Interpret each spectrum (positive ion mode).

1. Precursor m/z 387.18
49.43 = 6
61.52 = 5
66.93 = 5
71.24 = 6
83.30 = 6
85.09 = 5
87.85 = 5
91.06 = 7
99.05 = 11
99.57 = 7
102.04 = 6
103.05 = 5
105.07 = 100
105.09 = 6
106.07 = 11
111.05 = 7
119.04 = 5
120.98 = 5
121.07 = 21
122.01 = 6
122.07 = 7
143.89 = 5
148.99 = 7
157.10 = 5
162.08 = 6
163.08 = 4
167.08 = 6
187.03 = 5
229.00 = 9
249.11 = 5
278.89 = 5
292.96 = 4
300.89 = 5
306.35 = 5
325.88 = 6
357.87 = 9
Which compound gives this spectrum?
Best ion formula, uncertain: C22H27O6+. A better scan would help confirm this. (p = 0.66). Observed at 339 s.
Possible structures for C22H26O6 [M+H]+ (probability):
- Cc1ccc(C2OC3COC(c4ccc(C)cc4)OC3C(C(O)CO)O2)cc1: 27%
- Cc1ccc(C2OC3COC(c4ccccc4C)OC3C(C(O)CO)O2)cc1: 5%
- Cc1cccc(C2OC3COC(c4cccc(C)c4)OC3C(C(O)CO)O2)c1: 5%
- not listed: 63%

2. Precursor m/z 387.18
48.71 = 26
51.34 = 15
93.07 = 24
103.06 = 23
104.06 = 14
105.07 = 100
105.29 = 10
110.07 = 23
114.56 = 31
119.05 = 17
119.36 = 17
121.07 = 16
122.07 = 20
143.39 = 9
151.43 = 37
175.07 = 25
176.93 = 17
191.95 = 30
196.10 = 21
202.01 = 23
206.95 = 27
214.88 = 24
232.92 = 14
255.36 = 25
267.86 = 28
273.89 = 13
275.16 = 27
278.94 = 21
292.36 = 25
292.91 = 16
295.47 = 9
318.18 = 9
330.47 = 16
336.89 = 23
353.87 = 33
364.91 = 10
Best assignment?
Best ion formula, uncertain: C22H27O6+. A better scan would help confirm this. Observed at 341 s.

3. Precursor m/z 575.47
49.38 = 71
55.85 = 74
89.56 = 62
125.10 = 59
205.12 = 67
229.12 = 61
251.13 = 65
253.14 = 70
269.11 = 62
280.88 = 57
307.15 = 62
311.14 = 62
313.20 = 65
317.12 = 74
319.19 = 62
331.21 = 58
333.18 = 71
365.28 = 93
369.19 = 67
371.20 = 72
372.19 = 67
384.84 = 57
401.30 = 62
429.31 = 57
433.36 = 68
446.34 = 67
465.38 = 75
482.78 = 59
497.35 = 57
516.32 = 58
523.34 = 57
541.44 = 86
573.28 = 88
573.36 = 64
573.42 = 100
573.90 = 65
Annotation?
Best ion formula, uncertain: C36H63O5+. This spectrum alone may not be enough to confirm it. Observed at 476 s.

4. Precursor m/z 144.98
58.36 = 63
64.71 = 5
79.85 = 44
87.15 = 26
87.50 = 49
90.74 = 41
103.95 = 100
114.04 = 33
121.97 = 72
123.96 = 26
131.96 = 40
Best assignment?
Best ion formula, uncertain: C5H2N2NaS+. This spectrum alone may not be enough to confirm it. Observed at 478 s.

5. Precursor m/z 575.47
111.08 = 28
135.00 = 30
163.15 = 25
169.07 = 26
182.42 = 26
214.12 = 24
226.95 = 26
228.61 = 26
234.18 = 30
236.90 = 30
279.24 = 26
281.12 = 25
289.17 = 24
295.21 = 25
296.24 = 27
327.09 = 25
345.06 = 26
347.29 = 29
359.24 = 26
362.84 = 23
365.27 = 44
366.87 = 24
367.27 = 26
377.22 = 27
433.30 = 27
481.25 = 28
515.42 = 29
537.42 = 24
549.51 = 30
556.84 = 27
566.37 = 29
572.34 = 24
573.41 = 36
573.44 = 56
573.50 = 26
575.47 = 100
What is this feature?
Best ion formula, uncertain: C36H63O5+. This spectrum alone may not be enough to confirm it. Observed at 504 s.

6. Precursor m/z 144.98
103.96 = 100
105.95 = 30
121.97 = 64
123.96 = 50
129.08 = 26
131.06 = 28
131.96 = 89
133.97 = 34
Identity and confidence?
Best ion formula, uncertain: C5H2N2NaS+. This spectrum alone may not be enough to confirm it. Observed at 532 s.

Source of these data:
Study organism: Actinomyces
Instrument: maXis
Study design: Fractions of extracts from 39 marine-derived actinomycete bacterial strains were analysed by LC-MS for natural product discovery. Solvent blanks are interspersed between samples. No experimental comparison is designed.
Study: ICBG Stuffs Upload
